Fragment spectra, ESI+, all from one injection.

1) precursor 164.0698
{"x": [103.0535, 107.0494, 118.0658, 119.0788, 120.0805, 130.0745, 131.0217, 134.0977, 146.0608, 147.0647, 164.0711], "rel": [7, 6, 15, 9, 100, 7, 19, 5, 13, 7, 33], "assignment": ["C8H7+ loss of CH3NO2", "C7H7O+ loss of C2H3NO", "C8H8N+ loss of CH2O2", "", "C8H10N+ loss of CO2", "", "", "", "C9H8NO+ loss of H2O", "", "precursor"]}
ID: Ion C9H10NO2+, likely [M+H]+ of C9H9NO2; structure open. Estimated probability 0.72. tR 0.6 min.

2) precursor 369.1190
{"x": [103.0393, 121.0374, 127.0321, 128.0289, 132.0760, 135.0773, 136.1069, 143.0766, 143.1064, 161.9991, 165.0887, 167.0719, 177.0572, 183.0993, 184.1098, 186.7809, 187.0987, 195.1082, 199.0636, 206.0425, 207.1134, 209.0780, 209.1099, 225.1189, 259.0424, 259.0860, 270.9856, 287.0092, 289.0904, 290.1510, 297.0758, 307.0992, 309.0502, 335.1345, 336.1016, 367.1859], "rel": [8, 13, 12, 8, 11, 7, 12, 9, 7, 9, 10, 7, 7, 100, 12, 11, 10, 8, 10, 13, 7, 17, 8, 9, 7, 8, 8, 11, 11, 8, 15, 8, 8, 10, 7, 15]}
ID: By mass alone: 143.1064 C8H15O2+, 103.0393 C4H7O3+. No formula scored well. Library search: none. tR 0.8 min.

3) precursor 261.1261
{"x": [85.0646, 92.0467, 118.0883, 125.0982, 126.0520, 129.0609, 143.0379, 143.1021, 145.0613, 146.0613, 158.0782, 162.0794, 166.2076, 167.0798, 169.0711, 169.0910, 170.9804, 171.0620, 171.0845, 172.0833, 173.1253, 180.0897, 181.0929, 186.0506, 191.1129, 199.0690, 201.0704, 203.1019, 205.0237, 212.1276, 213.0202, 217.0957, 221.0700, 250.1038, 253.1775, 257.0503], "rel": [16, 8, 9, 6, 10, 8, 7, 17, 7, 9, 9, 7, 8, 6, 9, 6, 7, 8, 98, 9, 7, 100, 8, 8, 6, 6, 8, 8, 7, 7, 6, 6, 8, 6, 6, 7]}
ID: By mass alone: 85.0646 C5H9O+. Tentative formulas, best first: C11H21N2O3S+ (40% of fragment height). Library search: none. tR 0.8 min.

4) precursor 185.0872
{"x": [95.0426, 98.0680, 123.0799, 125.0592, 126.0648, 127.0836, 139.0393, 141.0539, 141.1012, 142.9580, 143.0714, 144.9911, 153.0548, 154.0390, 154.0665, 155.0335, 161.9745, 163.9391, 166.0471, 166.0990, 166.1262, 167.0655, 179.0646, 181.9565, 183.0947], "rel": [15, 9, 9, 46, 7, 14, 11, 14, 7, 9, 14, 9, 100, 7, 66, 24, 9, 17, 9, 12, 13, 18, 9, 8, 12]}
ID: No formula scored well. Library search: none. tR 1.7 min.

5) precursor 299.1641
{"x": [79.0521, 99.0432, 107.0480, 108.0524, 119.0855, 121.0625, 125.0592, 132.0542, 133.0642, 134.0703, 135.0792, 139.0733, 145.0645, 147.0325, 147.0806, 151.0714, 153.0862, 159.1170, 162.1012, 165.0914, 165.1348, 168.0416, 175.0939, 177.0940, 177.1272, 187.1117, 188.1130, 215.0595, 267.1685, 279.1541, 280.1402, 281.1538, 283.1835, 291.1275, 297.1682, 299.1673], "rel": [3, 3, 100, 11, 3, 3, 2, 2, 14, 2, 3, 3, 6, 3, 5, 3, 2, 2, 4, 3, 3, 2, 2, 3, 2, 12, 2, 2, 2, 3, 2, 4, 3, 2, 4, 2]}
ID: Ion formula C19H23O3+; adduct and structure open. Another ion of the same compound would help confirm this. tR 3.0 min.

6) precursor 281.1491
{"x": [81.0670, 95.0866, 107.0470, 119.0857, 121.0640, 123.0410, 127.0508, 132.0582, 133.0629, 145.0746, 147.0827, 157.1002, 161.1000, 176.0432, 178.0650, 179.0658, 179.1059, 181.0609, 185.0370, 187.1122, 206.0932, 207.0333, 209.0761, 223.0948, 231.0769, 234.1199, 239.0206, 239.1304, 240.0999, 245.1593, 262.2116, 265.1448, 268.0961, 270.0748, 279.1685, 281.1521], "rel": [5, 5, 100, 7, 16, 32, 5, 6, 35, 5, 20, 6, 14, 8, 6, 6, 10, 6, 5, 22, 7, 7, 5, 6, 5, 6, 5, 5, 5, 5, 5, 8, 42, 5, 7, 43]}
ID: Ion formula probably C14H21N2O4+. The call may need more than this one scan. Much of the strong signal is not assigned to this ion. tR 3.0 min.

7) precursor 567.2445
{"x": [149.0961, 155.0690, 181.0500, 182.0522, 189.1265, 199.0616, 207.1386, 208.1387, 325.0888, 343.1035, 344.1010, 564.2870], "rel": [2, 3, 100, 11, 4, 12, 17, 2, 6, 29, 4, 3], "assignment": ["", "", "C9H9O4+", "", "", "", "C13H19O2+", "", "", "C15H19O9+", "", ""]}
ID: Ion formula probably C28H39O12+. Estimated probability 0.83. tR 3.1 min.

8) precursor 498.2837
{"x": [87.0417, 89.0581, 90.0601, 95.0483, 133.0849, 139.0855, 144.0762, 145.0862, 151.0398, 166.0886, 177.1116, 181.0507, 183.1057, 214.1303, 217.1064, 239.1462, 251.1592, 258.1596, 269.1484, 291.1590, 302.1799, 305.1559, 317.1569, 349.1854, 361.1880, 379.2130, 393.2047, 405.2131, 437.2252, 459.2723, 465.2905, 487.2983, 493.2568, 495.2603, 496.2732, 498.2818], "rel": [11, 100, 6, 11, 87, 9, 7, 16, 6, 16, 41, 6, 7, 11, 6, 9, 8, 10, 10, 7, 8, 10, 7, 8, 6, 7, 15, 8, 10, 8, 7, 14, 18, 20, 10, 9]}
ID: Ion formula probably C29H40NO6+. This scan alone may not settle the call. tR 3.1 min.

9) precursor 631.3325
{"x": [119.0877, 133.0499, 137.0562, 147.0461, 149.0952, 153.0906, 153.1265, 161.1289, 163.1106, 164.1136, 181.0480, 181.1230, 182.1290, 183.1059, 189.1299, 190.1272, 207.1384, 208.1443, 209.1173, 227.1284, 235.1669, 245.1377, 305.1588, 335.1814, 343.1074, 351.2102, 353.1555, 365.1922, 371.1700, 389.1804, 390.1890, 398.2187, 407.1913, 595.3217, 613.3203, 629.3317], "rel": [7, 7, 10, 7, 42, 7, 8, 8, 23, 6, 22, 29, 7, 7, 15, 7, 100, 9, 12, 17, 7, 15, 20, 7, 7, 8, 9, 7, 14, 11, 6, 7, 9, 6, 12, 9], "assignment": ["", "C5H9O4+", "", "", "C10H13O+", "C9H13O2+", "C10H17O+", "", "", "", "", "C11H17O2+", "", "", "", "", "C13H19O2+", "", "C12H17O3+", "C12H19O4+", "", "C12H21O5+", "C14H25O7+", "", "", "", "", "", "C18H27O8+", "C18H29O9+", "", "", "C18H31O10+", "", "C31H49O12+ loss of H2O", ""]}
ID: Ion formula probably C31H51O13+. Estimated probability 0.83. tR 3.2 min.
Ranked candidates for C31H50O13 [M+H]+: CC1OC(OC2CCCCC2OC2OC(CO)C(O)C(OC(CC34CC5CC(CC(C5)C3)C4)C(=O)O)C2O)C(O)C(O)C1O, p=0.14; something else, p=0.86

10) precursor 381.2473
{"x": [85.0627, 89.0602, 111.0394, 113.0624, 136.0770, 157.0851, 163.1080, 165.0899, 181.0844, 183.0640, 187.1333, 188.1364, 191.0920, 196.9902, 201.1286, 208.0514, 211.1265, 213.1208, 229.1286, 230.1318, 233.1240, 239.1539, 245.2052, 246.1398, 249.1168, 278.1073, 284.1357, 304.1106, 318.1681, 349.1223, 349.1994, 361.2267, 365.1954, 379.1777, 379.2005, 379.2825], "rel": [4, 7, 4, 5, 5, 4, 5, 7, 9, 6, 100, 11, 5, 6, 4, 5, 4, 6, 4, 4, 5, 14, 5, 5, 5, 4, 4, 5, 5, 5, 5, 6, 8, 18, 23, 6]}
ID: By mass alone: 163.1080 C6H15N2O3+, 89.0602 C4H9O2+. Tentative formulas, best first: C18H37O8+ (31% of fragment height). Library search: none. tR 3.3 min.

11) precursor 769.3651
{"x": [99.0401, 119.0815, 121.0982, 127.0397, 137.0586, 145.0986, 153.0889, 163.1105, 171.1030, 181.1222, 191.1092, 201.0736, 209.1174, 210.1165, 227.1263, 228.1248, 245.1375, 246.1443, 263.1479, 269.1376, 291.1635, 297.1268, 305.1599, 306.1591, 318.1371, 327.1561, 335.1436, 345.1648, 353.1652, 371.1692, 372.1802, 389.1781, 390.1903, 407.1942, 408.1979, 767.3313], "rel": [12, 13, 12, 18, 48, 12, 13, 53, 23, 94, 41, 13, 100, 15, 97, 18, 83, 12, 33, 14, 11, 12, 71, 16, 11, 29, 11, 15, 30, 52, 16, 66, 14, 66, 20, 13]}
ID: By mass alone: 119.0815 C4H11N2O2+. No formula scored well. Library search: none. tR 3.4 min.

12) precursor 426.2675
{"x": [81.0657, 87.0418, 89.0587, 97.0245, 97.0640, 102.0665, 111.0733, 123.0432, 127.0736, 133.0947, 143.1028, 163.1168, 175.1142, 178.0599, 209.1376, 215.1278, 216.1295, 217.1377, 237.1064, 256.1547, 264.0995, 289.1223, 303.1742, 341.1731, 347.2006, 372.7357, 389.1877, 391.2336, 392.2626, 393.2228, 409.2408, 410.2444, 424.1898, 424.2323, 424.2556, 426.2615], "rel": [5, 6, 6, 5, 5, 6, 6, 8, 11, 8, 5, 9, 6, 5, 6, 100, 10, 5, 5, 5, 5, 5, 10, 6, 6, 5, 5, 56, 5, 5, 26, 6, 11, 10, 10, 16], "assignment": ["", "", "C4H9O2+", "", "C6H9O+", "", "", "C7H7O2+", "", "", "", "", "", "", "C9H21O5+", "C11H19O4+", "", "", "", "", "", "", "", "", "", "", "", "C19H35O8+ loss of H2O + NH3", "", "", "", "", "", "", "", ""]}
ID: Ion formula probably C19H40NO9+. This scan alone may not settle the call. Estimated probability 0.66. tR 3.5 min.
Ranked candidates for C19H36O9 [M+NH4]+: O=C(O)CCCCCCCC(=O)OCCOCCOCCOCCOCCO (in silico), p=0.12; something else, p=0.88

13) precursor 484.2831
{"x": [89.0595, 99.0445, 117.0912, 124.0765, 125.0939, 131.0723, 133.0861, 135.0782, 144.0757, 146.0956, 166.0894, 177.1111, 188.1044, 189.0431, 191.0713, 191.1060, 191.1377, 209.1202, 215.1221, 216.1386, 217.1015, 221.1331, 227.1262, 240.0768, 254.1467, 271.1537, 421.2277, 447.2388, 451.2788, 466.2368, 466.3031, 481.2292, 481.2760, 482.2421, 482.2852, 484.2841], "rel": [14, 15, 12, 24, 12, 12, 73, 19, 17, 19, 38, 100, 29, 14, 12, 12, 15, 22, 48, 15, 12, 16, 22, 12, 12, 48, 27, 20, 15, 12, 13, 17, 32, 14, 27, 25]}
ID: By mass alone: 133.0861 C6H13O3+, 117.0912 C6H13O2+, 99.0445 C5H7O2+, 89.0595 C4H9O2+. Commonly read as 133.0861 (polyethylene glycol unit), though other structures fit. No formula scored well. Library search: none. tR 3.6 min.

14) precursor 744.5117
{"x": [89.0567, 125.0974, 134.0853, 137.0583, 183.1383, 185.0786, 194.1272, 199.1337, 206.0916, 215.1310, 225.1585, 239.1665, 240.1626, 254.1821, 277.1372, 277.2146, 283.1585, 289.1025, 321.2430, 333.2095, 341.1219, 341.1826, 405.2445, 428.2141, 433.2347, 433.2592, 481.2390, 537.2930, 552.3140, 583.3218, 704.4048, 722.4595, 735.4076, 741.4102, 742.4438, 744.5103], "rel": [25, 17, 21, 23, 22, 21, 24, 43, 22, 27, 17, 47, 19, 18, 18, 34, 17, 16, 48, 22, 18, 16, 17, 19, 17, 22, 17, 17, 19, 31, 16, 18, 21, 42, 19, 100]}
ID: Ion formula probably C36H74NO14+. The call may need more than this one scan. tR 4.3 min.

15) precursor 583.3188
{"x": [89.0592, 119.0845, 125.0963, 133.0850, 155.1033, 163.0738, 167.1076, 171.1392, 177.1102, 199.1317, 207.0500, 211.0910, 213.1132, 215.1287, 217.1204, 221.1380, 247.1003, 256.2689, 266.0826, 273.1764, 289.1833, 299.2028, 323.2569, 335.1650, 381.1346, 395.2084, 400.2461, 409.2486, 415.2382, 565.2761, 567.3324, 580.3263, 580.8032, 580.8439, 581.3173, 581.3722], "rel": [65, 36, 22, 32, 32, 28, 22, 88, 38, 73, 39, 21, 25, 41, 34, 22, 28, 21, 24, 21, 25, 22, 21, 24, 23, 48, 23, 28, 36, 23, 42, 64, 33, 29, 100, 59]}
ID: By mass alone: 125.0963 C8H13O+, 89.0592 C4H9O2+. Commonly read as 89.0592 (polyethylene glycol unit), though other structures fit. No formula scored well. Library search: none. tR 4.8 min.

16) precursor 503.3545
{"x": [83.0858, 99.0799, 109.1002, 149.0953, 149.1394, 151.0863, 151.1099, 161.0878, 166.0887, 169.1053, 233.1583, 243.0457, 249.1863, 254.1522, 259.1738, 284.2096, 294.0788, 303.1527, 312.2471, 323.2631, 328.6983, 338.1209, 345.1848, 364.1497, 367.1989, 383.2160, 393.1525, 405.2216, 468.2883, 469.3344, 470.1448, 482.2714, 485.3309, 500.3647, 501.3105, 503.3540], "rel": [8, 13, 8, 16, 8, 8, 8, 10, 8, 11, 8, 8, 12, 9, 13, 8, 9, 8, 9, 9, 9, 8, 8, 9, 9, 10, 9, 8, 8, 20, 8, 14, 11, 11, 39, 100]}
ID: By mass alone: 149.1394 C5H17N4O+, 83.0858 C6H11+. No formula scored well. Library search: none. tR 4.9 min.
